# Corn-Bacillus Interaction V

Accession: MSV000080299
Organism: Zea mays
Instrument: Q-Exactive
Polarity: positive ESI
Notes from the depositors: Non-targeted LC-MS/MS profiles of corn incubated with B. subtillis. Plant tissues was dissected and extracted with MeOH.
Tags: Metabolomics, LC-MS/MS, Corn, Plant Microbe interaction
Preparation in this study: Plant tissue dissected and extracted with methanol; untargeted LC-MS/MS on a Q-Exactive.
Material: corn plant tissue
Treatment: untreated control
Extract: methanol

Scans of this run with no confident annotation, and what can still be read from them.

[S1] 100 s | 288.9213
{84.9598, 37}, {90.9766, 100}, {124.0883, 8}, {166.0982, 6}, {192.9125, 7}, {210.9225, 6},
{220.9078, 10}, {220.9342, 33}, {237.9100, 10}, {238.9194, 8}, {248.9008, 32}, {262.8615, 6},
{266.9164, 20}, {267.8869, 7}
Reads as inorganic or metal-containing ion. Confidence 0.80.

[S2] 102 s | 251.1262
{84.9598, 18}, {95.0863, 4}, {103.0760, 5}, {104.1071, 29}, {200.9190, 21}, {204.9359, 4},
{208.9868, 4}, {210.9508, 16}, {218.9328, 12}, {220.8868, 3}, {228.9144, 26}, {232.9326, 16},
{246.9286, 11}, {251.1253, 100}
By mass alone: 104.1071 C5H14NO+, 103.0760 C5H11O2+, 95.0863 C7H11+.

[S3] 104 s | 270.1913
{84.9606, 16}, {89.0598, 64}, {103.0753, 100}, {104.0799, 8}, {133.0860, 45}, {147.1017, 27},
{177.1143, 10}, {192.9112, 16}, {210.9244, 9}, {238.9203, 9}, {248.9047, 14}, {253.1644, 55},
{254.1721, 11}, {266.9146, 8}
Likely 2,5,8,11,14-Pentaoxahexadecan-16-ol, COCCOCCOCCOCCOCCO (C11H24O6, [M+NH4]+). Class: Organooxygen compounds. Confidence 0.79.
Possible structures for C11H24O6 [M+NH4]+ (probability): 2,5,8,11,14-Pentaoxahexadecan-16-ol, COCCOCCOCCOCCOCCO (0.79); none of these (0.21)
Fragment ions: 253.1644: C11H25O6+ loss of NH3; 147.1017: C7H15O3+ (*CCOCCOCCOC); 133.0860: C6H13O3+; 103.0753: C5H11O2+ (*CCOCCOC); 89.0598: C4H9O2+

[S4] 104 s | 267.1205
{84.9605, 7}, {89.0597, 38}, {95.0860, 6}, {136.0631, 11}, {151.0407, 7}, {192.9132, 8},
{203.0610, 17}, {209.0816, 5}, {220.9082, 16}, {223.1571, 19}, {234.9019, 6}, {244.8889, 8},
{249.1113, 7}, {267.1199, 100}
Tentative composition C12H20NaO5+. This ion alone may not settle the call.

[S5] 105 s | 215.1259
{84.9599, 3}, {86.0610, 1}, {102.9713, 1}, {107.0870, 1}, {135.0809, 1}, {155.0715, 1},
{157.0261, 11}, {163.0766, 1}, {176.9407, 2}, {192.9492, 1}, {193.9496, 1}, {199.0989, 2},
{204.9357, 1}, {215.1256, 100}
Tentative composition C9H20NaO4+. This ion alone may not settle the call.

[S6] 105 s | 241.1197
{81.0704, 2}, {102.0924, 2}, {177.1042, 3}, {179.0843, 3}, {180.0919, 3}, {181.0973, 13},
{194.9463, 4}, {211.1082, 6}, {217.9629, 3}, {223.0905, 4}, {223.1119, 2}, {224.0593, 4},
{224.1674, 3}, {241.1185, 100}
Tentative formulas, best first: C11H17N2O4+ (score 0.18, explains 26%). Losses from the precursor: CH2O to 211.1082, C2H4O2 to 181.0973, CH2O2 + H2O to 177.1042. By mass alone: 81.0704 C6H9+.

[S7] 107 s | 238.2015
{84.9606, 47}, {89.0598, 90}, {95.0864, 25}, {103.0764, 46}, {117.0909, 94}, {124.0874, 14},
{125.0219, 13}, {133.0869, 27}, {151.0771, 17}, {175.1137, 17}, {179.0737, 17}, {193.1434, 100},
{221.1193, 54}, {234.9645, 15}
Tentative composition C11H28NO4+.

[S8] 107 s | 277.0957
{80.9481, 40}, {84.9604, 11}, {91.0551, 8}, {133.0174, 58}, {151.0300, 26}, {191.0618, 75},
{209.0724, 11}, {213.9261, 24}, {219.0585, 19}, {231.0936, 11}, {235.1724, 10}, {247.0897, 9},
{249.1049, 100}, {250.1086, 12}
Likely calcium adduct ion: CaC11H20NO3Na+. Confidence 0.52.
